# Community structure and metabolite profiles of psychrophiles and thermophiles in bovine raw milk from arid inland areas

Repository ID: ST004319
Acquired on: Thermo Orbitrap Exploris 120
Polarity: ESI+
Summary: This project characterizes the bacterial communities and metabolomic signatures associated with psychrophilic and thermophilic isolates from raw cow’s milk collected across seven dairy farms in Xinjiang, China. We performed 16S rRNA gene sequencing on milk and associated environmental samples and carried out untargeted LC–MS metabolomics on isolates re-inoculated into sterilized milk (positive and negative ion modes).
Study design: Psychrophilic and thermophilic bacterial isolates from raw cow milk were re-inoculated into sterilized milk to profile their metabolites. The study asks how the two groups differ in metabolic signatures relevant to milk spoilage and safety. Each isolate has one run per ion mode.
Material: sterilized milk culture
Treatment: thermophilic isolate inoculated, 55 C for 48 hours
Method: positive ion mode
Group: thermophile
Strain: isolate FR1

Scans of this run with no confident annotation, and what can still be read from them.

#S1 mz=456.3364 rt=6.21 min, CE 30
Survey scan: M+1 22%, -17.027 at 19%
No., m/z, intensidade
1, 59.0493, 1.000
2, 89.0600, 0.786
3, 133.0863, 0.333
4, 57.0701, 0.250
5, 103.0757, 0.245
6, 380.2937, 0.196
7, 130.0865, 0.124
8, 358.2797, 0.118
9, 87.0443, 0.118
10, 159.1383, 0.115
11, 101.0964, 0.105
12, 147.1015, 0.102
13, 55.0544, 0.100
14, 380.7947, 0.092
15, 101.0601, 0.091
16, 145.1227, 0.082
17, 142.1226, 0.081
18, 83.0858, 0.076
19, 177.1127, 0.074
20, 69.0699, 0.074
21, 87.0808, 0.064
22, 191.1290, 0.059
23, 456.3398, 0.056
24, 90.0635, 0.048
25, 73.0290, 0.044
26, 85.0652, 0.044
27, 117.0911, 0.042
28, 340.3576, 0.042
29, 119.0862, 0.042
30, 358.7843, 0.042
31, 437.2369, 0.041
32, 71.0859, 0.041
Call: Likely multiply charged ion. This ion alone may not settle the call. Estimated probability 0.90.

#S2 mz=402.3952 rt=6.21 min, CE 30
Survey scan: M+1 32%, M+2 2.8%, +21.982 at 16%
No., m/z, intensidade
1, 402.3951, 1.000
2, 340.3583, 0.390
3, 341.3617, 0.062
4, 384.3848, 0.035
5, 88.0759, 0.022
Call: Tentatively 2-[2-(2-hydroxyethoxy)ethyl-octadecylamino]ethanol, CCCCCCCCCCCCCCCCCCN(CCO)CCOCCO or a related isomer (C24H51NO3, [M+H]+). Class: Organonitrogen compounds. Estimated probability 0.70.
Candidates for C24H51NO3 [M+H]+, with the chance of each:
- 2-[2-(2-hydroxyethoxy)ethyl-octadecylamino]ethanol, CCCCCCCCCCCCCCCCCCN(CCO)CCOCCO: 0.70
- not listed: 0.30
Peak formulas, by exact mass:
- m/z 402.3951 precursor
- m/z 384.3848 C24H50NO2+
- m/z 340.3583 C22H46NO+
- m/z 88.0759 C4H10NO+

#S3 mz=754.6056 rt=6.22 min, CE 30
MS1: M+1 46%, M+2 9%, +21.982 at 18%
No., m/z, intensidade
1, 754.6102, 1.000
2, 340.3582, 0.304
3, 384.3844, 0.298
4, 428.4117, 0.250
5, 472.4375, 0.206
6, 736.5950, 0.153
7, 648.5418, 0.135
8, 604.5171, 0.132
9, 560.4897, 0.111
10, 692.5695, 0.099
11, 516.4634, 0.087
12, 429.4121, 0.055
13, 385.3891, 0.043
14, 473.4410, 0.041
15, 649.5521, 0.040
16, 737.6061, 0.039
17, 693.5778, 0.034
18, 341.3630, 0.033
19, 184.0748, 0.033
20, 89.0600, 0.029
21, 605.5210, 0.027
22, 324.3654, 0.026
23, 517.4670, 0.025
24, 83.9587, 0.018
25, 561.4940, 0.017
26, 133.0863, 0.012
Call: Losses from the precursor: H2O to 736.5950. By mass alone: 89.0600 C4H9O2+.
